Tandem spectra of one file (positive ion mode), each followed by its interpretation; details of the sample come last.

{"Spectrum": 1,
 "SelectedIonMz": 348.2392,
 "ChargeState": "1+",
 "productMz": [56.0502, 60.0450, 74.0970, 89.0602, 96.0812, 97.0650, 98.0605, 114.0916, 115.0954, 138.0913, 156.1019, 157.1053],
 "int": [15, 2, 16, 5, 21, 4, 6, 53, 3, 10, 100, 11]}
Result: By mass alone: 138.0913 C8H12NO+, 114.0916 C6H12NO+, 98.0605 C5H8NO+, 96.0812 C6H10N+, 74.0970 C4H12N+. No formula scored well. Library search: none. Elutes at 191 s.

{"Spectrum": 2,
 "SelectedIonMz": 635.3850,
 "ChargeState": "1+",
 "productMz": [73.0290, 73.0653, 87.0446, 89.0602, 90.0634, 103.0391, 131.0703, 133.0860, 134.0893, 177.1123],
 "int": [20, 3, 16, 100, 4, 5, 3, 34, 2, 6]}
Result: Likely HO-PEG14-OH, OCCOCCOCCOCCOCCOCCOCCOCCOCCOCCOCCOCCOCCOCCO (C28H58O15, [M+H]+). Class: Organooxygen compounds. Confidence 0.82. Elutes at 182 s.
Peak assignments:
73.0290 C3H5O2+
87.0446 C4H7O2+
89.0602 C4H9O2+
103.0391 C4H7O3+
133.0860 C6H13O3+
177.1123 C8H17O4+
Candidates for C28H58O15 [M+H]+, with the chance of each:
HO-PEG14-OH, OCCOCCOCCOCCOCCOCCOCCOCCOCCOCCOCCOCCOCCOCCO, p=0.82
other, p=0.18

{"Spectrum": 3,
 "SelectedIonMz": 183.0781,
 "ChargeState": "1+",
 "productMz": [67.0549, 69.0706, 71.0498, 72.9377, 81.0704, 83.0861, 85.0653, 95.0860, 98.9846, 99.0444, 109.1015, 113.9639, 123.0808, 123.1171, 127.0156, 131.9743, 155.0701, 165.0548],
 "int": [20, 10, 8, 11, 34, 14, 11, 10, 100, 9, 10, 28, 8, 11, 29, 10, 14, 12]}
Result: Tentatively Triethyl phosphate, CCOP(=O)(OCC)OCC (C6H15O4P, [M+H]+). Confidence 0.56. Elutes at 192 s.
Peak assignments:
67.0549 C5H7+
69.0706 C5H9+
71.0498 C4H7O+
81.0704 C6H9+
83.0861 C6H11+
85.0653 C5H9O+
98.9846 H4O4P+
127.0156 C2H8O4P+
Candidates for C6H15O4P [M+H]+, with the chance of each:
Triethyl phosphate, CCOP(=O)(OCC)OCC, p=0.56
other, p=0.44

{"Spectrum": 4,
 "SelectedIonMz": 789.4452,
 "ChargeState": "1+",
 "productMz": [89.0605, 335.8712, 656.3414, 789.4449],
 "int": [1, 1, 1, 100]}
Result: Likely HO-PEG17-OH, OCCOCCOCCOCCOCCOCCOCCOCCOCCOCCOCCOCCOCCOCCOCCOCCOCCO (C34H70O18, [M+Na]+). Another ion of the same compound would help confirm this. Confidence 0.81. Elutes at 202 s.
Peak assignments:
89.0605 C4H9O2+
789.4449 precursor

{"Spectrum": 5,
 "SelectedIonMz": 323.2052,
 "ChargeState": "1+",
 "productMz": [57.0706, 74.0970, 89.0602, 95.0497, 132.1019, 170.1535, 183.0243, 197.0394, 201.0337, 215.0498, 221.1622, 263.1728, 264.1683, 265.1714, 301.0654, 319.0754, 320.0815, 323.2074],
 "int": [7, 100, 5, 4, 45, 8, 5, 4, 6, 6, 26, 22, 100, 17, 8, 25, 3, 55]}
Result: By mass alone: 132.1019 C6H14NO2+, 89.0602 C4H9O2+, 74.0970 C4H12N+. No formula scored well. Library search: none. Elutes at 183 s.

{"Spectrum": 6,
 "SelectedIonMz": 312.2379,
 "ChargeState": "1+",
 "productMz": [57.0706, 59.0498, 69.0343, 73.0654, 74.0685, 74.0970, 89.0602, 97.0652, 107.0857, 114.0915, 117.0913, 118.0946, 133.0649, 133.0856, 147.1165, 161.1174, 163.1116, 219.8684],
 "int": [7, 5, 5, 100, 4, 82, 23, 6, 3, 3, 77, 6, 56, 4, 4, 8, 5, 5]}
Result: Best ion formula, uncertain: C14H34NO6+. Confidence 0.54. Elutes at 199 s.
Peak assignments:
57.0706 C4H9+
59.0498 C3H7O+
69.0343 C4H5O+
73.0654 C4H9O+
89.0602 C4H9O2+
97.0652 C6H9O+
117.0913 C6H13O2+
133.0649 C9H9O+
133.0856 C6H13O3+
161.1174 C8H17O3+
163.1116 C11H15O+

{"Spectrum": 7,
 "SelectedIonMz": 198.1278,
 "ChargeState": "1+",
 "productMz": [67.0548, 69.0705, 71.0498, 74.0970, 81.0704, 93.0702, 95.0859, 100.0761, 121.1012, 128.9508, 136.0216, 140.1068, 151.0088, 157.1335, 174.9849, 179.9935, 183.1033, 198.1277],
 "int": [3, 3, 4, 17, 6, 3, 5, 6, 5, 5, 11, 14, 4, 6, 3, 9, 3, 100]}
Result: Best ion formula, uncertain: C14H16N+. Elutes at 201 s.

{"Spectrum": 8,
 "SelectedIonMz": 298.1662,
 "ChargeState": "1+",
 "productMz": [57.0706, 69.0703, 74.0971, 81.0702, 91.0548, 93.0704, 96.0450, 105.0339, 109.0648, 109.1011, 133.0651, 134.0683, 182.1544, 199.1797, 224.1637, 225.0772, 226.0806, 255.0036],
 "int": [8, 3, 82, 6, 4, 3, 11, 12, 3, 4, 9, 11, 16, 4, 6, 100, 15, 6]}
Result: By mass alone: 96.0450 C5H6NO+, 81.0702 C6H9+, 74.0971 C4H12N+. No formula scored well. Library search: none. Elutes at 179 s.

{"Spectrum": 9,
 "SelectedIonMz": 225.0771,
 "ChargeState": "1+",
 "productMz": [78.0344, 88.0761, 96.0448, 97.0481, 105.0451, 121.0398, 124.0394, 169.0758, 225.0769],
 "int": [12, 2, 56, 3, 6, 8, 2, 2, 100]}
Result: Ion formula C12H9N4O+; adduct and structure open. Elutes at 179 s.

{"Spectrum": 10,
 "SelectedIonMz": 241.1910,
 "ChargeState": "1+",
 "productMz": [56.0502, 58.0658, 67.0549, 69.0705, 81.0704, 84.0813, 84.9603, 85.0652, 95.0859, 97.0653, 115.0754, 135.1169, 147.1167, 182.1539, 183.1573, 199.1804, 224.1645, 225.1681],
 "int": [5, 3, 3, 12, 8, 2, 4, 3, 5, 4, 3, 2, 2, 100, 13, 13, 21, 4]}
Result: Best ion formula, uncertain: C13H25N2O2+. Confidence 0.77. Elutes at 188 s.
Peak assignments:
56.0502 C3H6N+
69.0705 C5H9+
81.0704 C6H9+
95.0859 C7H11+
97.0653 C6H9O+
182.1539 C11H20NO+
199.1804 C11H23N2O+
224.1645 C13H22NO2+

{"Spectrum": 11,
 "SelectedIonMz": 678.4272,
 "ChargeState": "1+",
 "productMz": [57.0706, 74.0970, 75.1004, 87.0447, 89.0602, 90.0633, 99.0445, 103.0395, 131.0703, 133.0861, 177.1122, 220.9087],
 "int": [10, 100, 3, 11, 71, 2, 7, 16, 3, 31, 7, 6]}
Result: Best ion formula, uncertain: C30H64NO15+. Another ion of the same compound would help confirm this. Confidence 0.52. Elutes at 180 s.
Peak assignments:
57.0706 C4H9+
74.0970 C4H12N+
87.0447 C4H7O2+
89.0602 C4H9O2+
99.0445 C5H7O2+
103.0395 C4H7O3+
133.0861 C6H13O3+
177.1122 C8H17O4+

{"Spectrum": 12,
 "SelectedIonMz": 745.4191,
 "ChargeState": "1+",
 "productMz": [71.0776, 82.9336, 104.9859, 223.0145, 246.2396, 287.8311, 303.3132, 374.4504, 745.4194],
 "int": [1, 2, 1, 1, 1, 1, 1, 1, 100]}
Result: Best ion formula, uncertain: C32H66NaO17+. Another ion of the same compound would help confirm this. Elutes at 196 s.

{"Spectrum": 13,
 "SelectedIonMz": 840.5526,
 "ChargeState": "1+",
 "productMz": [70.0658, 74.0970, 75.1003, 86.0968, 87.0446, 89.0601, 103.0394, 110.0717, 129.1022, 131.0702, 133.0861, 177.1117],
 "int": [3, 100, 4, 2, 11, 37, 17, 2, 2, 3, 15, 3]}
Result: By mass alone: 133.0861 C6H13O3+, 103.0394 C4H7O3+, 89.0601 C4H9O2+, 87.0446 C4H7O2+, 74.0970 C4H12N+. Commonly read as 89.0601 (polyethylene glycol unit), though other structures fit. No formula scored well. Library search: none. Elutes at 203 s.

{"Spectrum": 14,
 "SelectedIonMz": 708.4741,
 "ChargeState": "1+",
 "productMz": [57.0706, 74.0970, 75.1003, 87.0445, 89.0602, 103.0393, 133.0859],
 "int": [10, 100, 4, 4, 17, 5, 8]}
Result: By mass alone: 133.0859 C6H13O3+, 89.0602 C4H9O2+, 74.0970 C4H12N+. Commonly read as 89.0602 (polyethylene glycol unit), though other structures fit. Candidate ion formulas, none certain: C43H67NO5P+ 0.10. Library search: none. Elutes at 181 s.

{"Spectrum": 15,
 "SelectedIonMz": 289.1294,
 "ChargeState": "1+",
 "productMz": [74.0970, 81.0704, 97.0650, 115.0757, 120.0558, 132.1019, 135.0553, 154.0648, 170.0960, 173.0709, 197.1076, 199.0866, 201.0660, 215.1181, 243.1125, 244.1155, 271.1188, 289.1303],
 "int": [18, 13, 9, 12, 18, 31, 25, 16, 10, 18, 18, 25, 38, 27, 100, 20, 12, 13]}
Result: Likely formula C14H16N4O3 ([M+H]+, ion C14H17N4O3+). Confidence 0.85. Elutes at 199 s.
Peak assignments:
74.0970 C4H12N+
81.0704 C6H9+
97.0650 C6H9O+
115.0757 C6H11O2+
120.0558 C6H6N3+
135.0553 C7H7N2O+
154.0648 C11H8N+
170.0960 C12H12N+
173.0709 C10H9N2O+
197.1076 C13H13N2+
199.0866 C12H11N2O+
201.0660 C11H9N2O2+
215.1181 C13H15N2O+
289.1303 precursor

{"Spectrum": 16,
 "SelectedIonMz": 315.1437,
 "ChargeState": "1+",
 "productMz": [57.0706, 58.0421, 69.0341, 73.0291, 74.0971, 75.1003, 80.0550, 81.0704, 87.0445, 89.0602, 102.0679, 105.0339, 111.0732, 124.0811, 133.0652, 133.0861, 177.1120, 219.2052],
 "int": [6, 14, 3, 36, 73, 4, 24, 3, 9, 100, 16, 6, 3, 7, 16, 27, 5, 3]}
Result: Best ion formula, uncertain: C15H23O7+. Confidence 0.59. Elutes at 180 s.
Peak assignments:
57.0706 C4H9+
73.0291 C3H5O2+
87.0445 C4H7O2+
89.0602 C4H9O2+
105.0339 C7H5O+
133.0652 C9H9O+
133.0861 C6H13O3+
177.1120 C8H17O4+

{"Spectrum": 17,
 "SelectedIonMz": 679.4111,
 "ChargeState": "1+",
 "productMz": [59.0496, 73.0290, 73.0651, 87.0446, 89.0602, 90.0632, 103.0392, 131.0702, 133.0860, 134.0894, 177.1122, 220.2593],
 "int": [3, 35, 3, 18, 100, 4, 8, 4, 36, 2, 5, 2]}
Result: Likely HO-PEG15-OH, OCCOCCOCCOCCOCCOCCOCCOCCOCCOCCOCCOCCOCCOCCOCCO (C30H62O16, [M+H]+). Confidence 0.84. Elutes at 189 s.
Peak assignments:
73.0290 C3H5O2+
87.0446 C4H7O2+
89.0602 C4H9O2+
103.0392 C4H7O3+
131.0702 C6H11O3+
133.0860 C6H13O3+
177.1122 C8H17O4+
Candidates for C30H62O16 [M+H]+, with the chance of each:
HO-PEG15-OH, OCCOCCOCCOCCOCCOCCOCCOCCOCCOCCOCCOCCOCCOCCOCCO, p=0.84
other, p=0.16

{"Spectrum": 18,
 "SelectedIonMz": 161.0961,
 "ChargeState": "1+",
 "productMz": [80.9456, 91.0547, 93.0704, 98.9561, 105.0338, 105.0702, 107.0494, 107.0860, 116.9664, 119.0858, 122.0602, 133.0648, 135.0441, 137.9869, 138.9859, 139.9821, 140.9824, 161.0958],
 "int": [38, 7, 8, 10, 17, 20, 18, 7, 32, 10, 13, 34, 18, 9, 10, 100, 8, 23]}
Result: Ion formula C11H13O+; adduct and structure open. A better scan would help confirm this. Much of the strong signal is not assigned to this ion. Elutes at 205 s.

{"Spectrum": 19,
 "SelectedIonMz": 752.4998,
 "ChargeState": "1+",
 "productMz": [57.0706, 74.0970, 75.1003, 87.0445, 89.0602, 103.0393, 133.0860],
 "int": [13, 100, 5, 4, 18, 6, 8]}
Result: By mass alone: 133.0860 C6H13O3+, 103.0393 C4H7O3+, 89.0602 C4H9O2+, 74.0970 C4H12N+. Commonly read as 89.0602 (polyethylene glycol unit), though other structures fit. Candidate ion formulas, none certain: C47H66N3O5+ 0.17. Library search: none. Elutes at 188 s.

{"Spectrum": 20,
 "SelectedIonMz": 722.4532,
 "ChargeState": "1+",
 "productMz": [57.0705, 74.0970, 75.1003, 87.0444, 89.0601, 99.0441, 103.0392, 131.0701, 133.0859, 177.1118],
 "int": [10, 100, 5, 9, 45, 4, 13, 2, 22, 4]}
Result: Candidate ion formulas, none certain: C32H68NO16+ 0.71. Assuming C32H68NO16+: assigned ions: 177.1118 C8H17O4+, 133.0859 C6H13O3+, 103.0392 C4H7O3+, 99.0441 C5H7O2+, 89.0601 C4H9O2+, 87.0444 C4H7O2+, 57.0705 C4H9+. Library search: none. Elutes at 187 s.

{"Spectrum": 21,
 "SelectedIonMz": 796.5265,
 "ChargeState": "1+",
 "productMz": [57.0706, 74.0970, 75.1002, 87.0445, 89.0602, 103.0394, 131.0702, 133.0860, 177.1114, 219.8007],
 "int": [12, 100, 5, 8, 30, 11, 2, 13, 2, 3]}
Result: By mass alone: 133.0860 C6H13O3+, 103.0394 C4H7O3+, 89.0602 C4H9O2+, 87.0445 C4H7O2+, 74.0970 C4H12N+. Commonly read as 89.0602 (polyethylene glycol unit), though other structures fit. No formula scored well. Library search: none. Elutes at 196 s.

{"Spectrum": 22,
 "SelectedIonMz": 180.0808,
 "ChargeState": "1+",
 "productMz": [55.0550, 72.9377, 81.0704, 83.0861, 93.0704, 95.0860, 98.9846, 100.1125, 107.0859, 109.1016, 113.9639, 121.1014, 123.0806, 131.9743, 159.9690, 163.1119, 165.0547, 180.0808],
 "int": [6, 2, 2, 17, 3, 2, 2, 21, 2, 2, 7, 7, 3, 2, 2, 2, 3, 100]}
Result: By mass alone: 100.1125 C6H14N+, 83.0861 C6H11+. No formula scored well. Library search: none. Elutes at 198 s.

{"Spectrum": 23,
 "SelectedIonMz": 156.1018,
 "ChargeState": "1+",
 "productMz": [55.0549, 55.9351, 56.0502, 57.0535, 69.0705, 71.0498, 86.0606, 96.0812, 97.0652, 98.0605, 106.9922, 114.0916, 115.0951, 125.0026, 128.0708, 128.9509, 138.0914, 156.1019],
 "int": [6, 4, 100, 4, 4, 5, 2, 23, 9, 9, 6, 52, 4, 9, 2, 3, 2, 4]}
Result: Likely formula C8H13NO2 ([M+H]+, ion C8H14NO2+). Confidence 0.82. Elutes at 188 s.
Peak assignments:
55.0549 C4H7+
56.0502 C3H6N+
69.0705 C5H9+
71.0498 C4H7O+
96.0812 C6H10N+
97.0652 C6H9O+
98.0605 C5H8NO+
114.0916 C6H12NO+
156.1019 precursor

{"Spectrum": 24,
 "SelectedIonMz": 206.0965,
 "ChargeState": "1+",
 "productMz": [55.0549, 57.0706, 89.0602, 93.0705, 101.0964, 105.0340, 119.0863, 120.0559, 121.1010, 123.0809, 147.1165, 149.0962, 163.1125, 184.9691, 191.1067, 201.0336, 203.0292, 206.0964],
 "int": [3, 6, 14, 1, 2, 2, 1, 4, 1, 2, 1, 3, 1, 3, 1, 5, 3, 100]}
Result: By mass alone: 101.0964 C6H13O+, 89.0602 C4H9O2+. Commonly read as 89.0602 (polyethylene glycol unit), though other structures fit. No formula scored well. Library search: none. Elutes at 182 s.

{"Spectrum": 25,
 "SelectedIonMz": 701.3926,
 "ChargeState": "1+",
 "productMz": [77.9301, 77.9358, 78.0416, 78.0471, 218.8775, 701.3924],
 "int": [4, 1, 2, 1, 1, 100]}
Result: Ion formula C30H62NaO16+; adduct and structure open. Another ion of the same compound would help confirm this. Elutes at 189 s.

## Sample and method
Source given for the study: environmental samples
Mass spectrometer: Q Exactive HF
Study design: Non-targeted LC-MS/MS profiling of the soil metabolome from a forest, sampled. The runs are soil samples with blanks and pooled QC; no treatment groups are defined.
Preparation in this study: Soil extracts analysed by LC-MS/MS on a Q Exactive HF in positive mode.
Method: positive mode LC-MS/MS, Q Exactive HF
Material: forest soil
Setting: forest
Data set: Tuebingen Forest Soil Meta-Metabolome
Tags: Soil, Meta-Metabolome
Accession: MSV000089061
